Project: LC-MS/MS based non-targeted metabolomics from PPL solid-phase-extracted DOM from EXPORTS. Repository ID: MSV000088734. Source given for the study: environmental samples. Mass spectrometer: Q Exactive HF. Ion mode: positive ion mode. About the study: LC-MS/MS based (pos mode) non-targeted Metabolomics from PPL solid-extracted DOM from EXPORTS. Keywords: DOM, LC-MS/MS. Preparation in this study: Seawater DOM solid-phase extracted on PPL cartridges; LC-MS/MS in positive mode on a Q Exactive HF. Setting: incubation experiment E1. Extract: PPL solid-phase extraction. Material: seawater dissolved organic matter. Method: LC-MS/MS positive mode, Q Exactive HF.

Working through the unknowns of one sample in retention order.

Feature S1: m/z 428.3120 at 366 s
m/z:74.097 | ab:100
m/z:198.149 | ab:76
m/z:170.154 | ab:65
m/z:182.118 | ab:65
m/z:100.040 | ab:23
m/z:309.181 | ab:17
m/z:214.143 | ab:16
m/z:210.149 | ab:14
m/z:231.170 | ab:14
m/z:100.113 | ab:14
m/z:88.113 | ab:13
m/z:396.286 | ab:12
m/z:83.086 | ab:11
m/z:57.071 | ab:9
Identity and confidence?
Losses from the precursor: CH4O to 396.286. Fragments with one fitting formula: 100.113 C6H14N+, 100.040 C4H6NO2+, 88.113 C5H14N+, 83.086 C6H11+, 74.097 C4H12N+. No confident formula. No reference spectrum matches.

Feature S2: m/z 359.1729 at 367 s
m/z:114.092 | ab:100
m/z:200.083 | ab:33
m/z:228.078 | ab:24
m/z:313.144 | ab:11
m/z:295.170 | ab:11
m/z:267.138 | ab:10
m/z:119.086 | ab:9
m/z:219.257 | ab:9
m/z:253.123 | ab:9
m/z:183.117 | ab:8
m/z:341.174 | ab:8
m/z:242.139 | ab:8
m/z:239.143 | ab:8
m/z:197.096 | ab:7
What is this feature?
Fragments with one fitting formula: 119.086 C9H11+, 114.092 C6H12NO+. No confident formula. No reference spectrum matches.

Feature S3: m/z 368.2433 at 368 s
m/z:74.097 | ab:100 | assignment:C4H12N+
m/z:198.149 | ab:19 | assignment:C11H20NO2+
m/z:170.154 | ab:16 | assignment:C10H20NO+
m/z:57.071 | ab:7 | assignment:C4H9+
m/z:138.128 | ab:4
m/z:154.124 | ab:3
m/z:277.144 | ab:2
m/z:88.113 | ab:2
m/z:217.966 | ab:2
m/z:121.101 | ab:2
m/z:231.139 | ab:2
m/z:217.991 | ab:2
m/z:71.086 | ab:2
m/z:85.065 | ab:2
Best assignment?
Ion formula probably C20H34NO5+.

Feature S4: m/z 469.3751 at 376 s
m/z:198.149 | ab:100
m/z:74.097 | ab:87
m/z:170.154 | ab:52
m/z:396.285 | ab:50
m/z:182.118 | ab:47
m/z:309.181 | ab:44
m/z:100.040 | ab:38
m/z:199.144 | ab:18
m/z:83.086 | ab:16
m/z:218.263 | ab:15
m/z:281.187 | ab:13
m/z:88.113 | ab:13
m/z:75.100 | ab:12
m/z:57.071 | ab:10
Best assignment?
Fragments with one fitting formula: 170.154 C10H20NO+, 100.040 C4H6NO2+, 88.113 C5H14N+, 83.086 C6H11+, 74.097 C4H12N+. No confident formula. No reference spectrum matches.

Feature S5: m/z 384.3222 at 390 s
m/z:170.154 | ab:100 | assignment:C10H20NO+
m/z:198.149 | ab:78 | assignment:C11H20NO2+
m/z:74.097 | ab:75 | assignment:C4H12N+
m/z:100.113 | ab:46 | assignment:C6H14N+
m/z:285.010 | ab:34
m/z:297.217 | ab:20 | assignment:C16H29N2O3+
m/z:210.149 | ab:20 | assignment:C12H20NO2+
m/z:384.323 | ab:16 | assignment:C21H42N3O3+ (precursor)
m/z:187.181 | ab:14 | assignment:C10H23N2O+
m/z:88.113 | ab:13 | assignment:C5H14N+
m/z:100.076 | ab:10 | assignment:C5H10NO+
m/z:228.160 | ab:10 | assignment:C12H22NO3+
m/z:57.071 | ab:6 | assignment:C4H9+
m/z:226.192 | ab:5 | assignment:C12H24N3O+
Best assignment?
Ion C21H42N3O3+, likely [M+H]+ of C21H41N3O3; structure open. This scan alone may not settle the call.

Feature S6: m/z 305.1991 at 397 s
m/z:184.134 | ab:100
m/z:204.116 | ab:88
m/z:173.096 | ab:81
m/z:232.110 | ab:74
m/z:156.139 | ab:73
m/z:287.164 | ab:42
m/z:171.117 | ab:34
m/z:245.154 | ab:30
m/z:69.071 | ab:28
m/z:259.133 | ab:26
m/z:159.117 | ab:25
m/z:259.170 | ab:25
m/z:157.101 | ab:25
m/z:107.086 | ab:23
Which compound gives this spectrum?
Fragments with one fitting formula: 171.117 C13H15+, 159.117 C12H15+, 157.101 C12H13+, 156.139 C9H18NO+, 107.086 C8H11+. No confident formula. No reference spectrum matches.

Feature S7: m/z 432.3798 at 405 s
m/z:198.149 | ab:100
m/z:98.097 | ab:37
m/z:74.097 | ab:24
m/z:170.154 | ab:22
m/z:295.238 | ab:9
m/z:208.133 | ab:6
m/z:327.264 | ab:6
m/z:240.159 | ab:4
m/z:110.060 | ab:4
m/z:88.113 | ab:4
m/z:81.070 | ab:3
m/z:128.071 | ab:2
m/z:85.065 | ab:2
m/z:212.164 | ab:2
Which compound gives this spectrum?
Candidate ion formulas, none certain: C23H50N3O4+ (83% of fragment height). If C23H50N3O4+: fragment formulas: 208.133 C12H18NO2+, 198.149 C11H20NO2+, 170.154 C10H20NO+, 98.097 C6H12N+, 74.097 C4H12N+. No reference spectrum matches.

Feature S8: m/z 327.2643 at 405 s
m/z:198.149 | ab:100 | assignment:C11H20NO2+
m/z:98.097 | ab:80 | assignment:C6H12N+
m/z:170.154 | ab:76 | assignment:C10H20NO+
m/z:88.113 | ab:13 | assignment:C5H14N+
m/z:81.070 | ab:11 | assignment:C6H9+
m/z:110.060 | ab:9 | assignment:C6H8NO+
m/z:208.133 | ab:8
m/z:212.165 | ab:7 | assignment:C12H22NO2+
m/z:71.086 | ab:7 | assignment:C5H11+
m/z:240.159 | ab:7 | assignment:C13H22NO3+
m/z:180.138 | ab:6 | assignment:C11H18NO+
m/z:85.065 | ab:5 | assignment:C5H9O+
m/z:111.045 | ab:4 | assignment:C6H7O2+
m/z:128.071 | ab:4 | assignment:C6H10NO2+
What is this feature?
Ion C18H35N2O3+, likely [M+H]+ of C18H34N2O3; structure open.

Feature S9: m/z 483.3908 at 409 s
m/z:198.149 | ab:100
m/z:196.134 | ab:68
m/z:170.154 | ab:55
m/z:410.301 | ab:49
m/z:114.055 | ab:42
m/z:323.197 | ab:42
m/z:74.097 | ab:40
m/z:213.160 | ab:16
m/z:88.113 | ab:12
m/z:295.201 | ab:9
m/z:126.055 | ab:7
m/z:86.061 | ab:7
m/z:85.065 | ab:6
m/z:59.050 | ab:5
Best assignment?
Fragments with one fitting formula: 170.154 C10H20NO+, 126.055 C6H8NO2+, 114.055 C5H8NO2+, 88.113 C5H14N+, 86.061 C4H8NO+, 85.065 C5H9O+, 74.097 C4H12N+. Candidate ion formulas, none certain: C26H51N4O4+ (79% of fragment height). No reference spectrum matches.

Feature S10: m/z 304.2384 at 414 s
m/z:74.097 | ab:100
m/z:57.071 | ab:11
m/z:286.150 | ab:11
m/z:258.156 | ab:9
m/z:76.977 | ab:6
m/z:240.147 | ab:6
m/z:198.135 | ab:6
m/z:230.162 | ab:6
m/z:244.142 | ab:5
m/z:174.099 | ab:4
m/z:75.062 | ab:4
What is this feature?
Fragments with one fitting formula: 74.097 C4H12N+. Candidate ion formulas, none certain: C18H30N3O+ (28% of fragment height). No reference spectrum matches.

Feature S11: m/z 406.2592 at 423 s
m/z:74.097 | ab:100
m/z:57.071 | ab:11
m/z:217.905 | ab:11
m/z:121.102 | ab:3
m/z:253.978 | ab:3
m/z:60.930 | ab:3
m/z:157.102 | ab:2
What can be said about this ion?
Candidate ion formulas, none certain: C23H36NO5+ (57% of fragment height). If C23H36NO5+: peaks explained: 74.097 C4H12N+, 57.071 C4H9+. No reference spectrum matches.

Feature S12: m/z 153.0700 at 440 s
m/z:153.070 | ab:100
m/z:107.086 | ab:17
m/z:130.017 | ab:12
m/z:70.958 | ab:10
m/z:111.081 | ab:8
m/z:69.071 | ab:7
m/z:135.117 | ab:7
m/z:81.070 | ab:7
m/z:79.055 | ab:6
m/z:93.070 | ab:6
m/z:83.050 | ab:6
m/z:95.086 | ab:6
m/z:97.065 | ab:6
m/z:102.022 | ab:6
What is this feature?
Fragments with one fitting formula: 79.055 C6H7+. No confident formula. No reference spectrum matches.

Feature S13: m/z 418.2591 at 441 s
m/z:74.097 | ab:100 | assignment:C4H12N+
m/z:57.071 | ab:12 | assignment:C4H9+
m/z:303.323 | ab:4
m/z:161.095 | ab:4
Identity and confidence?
Ion formula probably C24H36NO5+. Another ion of the same compound would help confirm this.

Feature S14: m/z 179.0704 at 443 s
m/z:105.034 | ab:100 | assignment:C7H5O+
m/z:155.933 | ab:7
m/z:133.101 | ab:7
m/z:119.086 | ab:5
m/z:105.070 | ab:4 | assignment:C8H9+
m/z:161.096 | ab:4
m/z:137.923 | ab:4
m/z:95.049 | ab:4
m/z:128.951 | ab:3
m/z:133.065 | ab:3
m/z:146.961 | ab:3
m/z:123.081 | ab:3
m/z:121.101 | ab:2
m/z:137.097 | ab:2
Which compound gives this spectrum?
Ion C10H11O3+, likely [M+H]+ of C10H10O3; structure open.
Candidates for C10H10O3 [M+H]+, with the chance of each: 13% Ethyl benzoylformate, CCOC(=O)C(=O)c1ccccc1; 87% something else

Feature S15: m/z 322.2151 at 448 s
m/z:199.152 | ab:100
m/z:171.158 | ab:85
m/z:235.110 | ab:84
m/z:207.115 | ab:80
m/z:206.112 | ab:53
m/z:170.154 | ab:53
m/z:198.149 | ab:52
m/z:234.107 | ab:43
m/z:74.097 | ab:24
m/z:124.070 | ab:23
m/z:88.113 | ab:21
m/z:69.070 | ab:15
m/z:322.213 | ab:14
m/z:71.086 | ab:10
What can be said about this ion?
Fragments with one fitting formula: 88.113 C5H14N+, 74.097 C4H12N+, 71.086 C5H11+, 69.070 C5H9+. No confident formula. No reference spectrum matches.

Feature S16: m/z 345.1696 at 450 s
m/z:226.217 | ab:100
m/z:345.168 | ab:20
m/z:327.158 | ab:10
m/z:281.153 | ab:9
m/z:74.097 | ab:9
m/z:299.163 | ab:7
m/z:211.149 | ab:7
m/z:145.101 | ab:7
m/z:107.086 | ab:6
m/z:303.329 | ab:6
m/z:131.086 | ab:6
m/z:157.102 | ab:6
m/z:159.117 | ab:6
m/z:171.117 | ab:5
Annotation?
Ion formula C20H25O5+; adduct and structure open. Some main peaks are unassigned, so the spectrum may be mixed.

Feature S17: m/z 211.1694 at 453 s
m/z:95.086 | ab:100 | assignment:C7H11+
m/z:81.071 | ab:53 | assignment:C6H9+
m/z:109.101 | ab:47 | assignment:C8H13+
m/z:83.086 | ab:41 | assignment:C6H11+
m/z:175.148 | ab:40 | assignment:C13H19+
m/z:67.055 | ab:39 | assignment:C5H7+
m/z:69.070 | ab:38 | assignment:C5H9+
m/z:55.055 | ab:36 | assignment:C4H7+
m/z:133.101 | ab:28 | assignment:C10H13+
m/z:119.086 | ab:26
m/z:123.081 | ab:24 | assignment:C8H11O+
m/z:93.070 | ab:23 | assignment:C7H9+
m/z:97.102 | ab:21 | assignment:C7H13+
m/z:97.065 | ab:14 | assignment:C6H9O+
What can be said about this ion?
Probably FA 13:1;O, C13H24O3, as [M+H-H2O]+.

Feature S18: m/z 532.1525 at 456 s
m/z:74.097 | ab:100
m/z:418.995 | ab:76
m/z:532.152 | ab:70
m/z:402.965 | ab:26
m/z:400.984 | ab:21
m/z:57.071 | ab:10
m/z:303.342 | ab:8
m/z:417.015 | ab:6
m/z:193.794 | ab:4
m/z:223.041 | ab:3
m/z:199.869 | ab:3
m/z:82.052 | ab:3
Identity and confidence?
Fragments with one fitting formula: 74.097 C4H12N+, 57.071 C4H9+. No confident formula. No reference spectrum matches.

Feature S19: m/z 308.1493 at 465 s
m/z:105.034 | ab:100 | assignment:C7H5O+
m/z:158.118 | ab:43 | assignment:C8H16NO2+
m/z:126.092 | ab:34 | assignment:C7H12NO+
m/z:69.034 | ab:17 | assignment:C4H5O+
m/z:191.071 | ab:15 | assignment:C11H11O3+
m/z:290.188 | ab:13
m/z:221.860 | ab:10
m/z:285.010 | ab:9
m/z:154.087 | ab:8 | assignment:C8H12NO2+
m/z:58.066 | ab:7 | assignment:C3H8N+
m/z:74.097 | ab:6 | assignment:C4H12N+
m/z:93.117 | ab:6
m/z:144.118 | ab:5
m/z:95.050 | ab:5 | assignment:C6H7O+
Annotation?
Ion C16H22NO5+, likely [M+H]+ of C16H21NO5; structure open.

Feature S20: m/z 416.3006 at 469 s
m/z:74.097 | ab:100 | assignment:C4H12N+
m/z:57.071 | ab:11 | assignment:C4H9+
m/z:303.331 | ab:8
m/z:89.060 | ab:8
m/z:101.950 | ab:7
m/z:63.922 | ab:6
m/z:95.085 | ab:6 | assignment:C7H11+
m/z:165.093 | ab:6
Identity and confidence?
Ion formula probably C22H42NO6+.

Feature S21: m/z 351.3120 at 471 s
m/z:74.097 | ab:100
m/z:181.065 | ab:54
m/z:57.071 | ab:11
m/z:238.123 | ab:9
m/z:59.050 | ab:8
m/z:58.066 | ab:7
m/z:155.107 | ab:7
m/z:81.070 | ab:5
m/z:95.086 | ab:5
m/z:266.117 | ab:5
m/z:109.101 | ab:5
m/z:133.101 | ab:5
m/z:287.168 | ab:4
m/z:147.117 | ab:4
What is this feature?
Fragments with one fitting formula: 95.086 C7H11+, 81.070 C6H9+, 74.097 C4H12N+. No confident formula. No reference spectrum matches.

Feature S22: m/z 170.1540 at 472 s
m/z:170.154 | ab:100 | assignment:C10H20NO+ (precursor)
m/z:128.951 | ab:52
m/z:146.961 | ab:42
m/z:71.086 | ab:38 | assignment:C5H11+
m/z:69.070 | ab:29 | assignment:C5H9+
m/z:153.128 | ab:13 | assignment:C10H17O+
m/z:135.117 | ab:13 | assignment:C10H15+
m/z:92.050 | ab:10
m/z:100.076 | ab:9 | assignment:C5H10NO+
m/z:111.117 | ab:8 | assignment:C8H15+
m/z:114.092 | ab:8 | assignment:C6H12NO+
m/z:146.981 | ab:8
m/z:93.058 | ab:8
m/z:88.969 | ab:7
What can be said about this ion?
Ion C10H20NO+, likely [M+H]+ of C10H19NO; structure open.

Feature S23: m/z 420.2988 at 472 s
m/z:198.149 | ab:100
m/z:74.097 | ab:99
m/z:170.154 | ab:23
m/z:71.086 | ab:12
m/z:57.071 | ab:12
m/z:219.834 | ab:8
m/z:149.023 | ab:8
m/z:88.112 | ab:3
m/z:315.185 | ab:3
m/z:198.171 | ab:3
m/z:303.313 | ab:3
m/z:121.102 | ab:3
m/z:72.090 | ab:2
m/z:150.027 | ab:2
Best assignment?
Fragments with one fitting formula: 149.023 C8H5O3+, 74.097 C4H12N+, 71.086 C5H11+. No confident formula. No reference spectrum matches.

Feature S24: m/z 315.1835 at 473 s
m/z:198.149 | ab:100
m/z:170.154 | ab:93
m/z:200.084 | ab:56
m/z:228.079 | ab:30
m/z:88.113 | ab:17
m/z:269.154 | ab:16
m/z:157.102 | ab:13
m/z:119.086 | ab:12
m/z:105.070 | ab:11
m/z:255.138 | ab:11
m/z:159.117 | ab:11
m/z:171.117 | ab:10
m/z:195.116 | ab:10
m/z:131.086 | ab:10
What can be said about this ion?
Fragments with one fitting formula: 171.117 C13H15+, 170.154 C10H20NO+, 159.117 C12H15+, 157.102 C12H13+, 131.086 C10H11+, 119.086 C9H11+, 105.070 C8H9+, 88.113 C5H14N+. No confident formula. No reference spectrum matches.

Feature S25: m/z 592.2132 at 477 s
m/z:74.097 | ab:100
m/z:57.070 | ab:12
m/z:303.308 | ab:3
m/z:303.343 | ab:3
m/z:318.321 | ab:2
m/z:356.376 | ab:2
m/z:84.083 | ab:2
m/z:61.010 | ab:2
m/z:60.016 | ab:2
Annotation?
Fragments with one fitting formula: 74.097 C4H12N+, 57.070 C4H9+. No confident formula. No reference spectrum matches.

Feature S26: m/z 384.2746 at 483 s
m/z:74.097 | ab:100 | assignment:C4H12N+
m/z:57.071 | ab:11 | assignment:C4H9+
m/z:275.339 | ab:5
m/z:305.685 | ab:5
m/z:142.078 | ab:4
m/z:102.099 | ab:4
m/z:111.081 | ab:4 | assignment:C7H11O+
What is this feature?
Ion formula probably C21H38NO5+.

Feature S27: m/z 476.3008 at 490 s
m/z:74.097 | ab:100 | assignment:C4H12N+
m/z:57.071 | ab:12 | assignment:C4H9+
m/z:218.856 | ab:12
m/z:303.324 | ab:5
m/z:282.148 | ab:4
m/z:459.474 | ab:4
m/z:50.999 | ab:3
Best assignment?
Ion formula probably C27H42NO6+. This scan alone may not settle the call.

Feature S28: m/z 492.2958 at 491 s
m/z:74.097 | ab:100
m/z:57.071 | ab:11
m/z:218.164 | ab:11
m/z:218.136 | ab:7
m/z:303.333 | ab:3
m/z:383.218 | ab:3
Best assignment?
Fragments with one fitting formula: 74.097 C4H12N+, 57.071 C4H9+. No confident formula. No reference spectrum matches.

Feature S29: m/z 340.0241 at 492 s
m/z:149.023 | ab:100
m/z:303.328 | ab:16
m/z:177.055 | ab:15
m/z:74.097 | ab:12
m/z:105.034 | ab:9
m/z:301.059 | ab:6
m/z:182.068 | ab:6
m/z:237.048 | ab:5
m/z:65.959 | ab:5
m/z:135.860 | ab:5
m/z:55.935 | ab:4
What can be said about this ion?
Fragments with one fitting formula: 149.023 C8H5O3+, 74.097 C4H12N+. No confident formula. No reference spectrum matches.
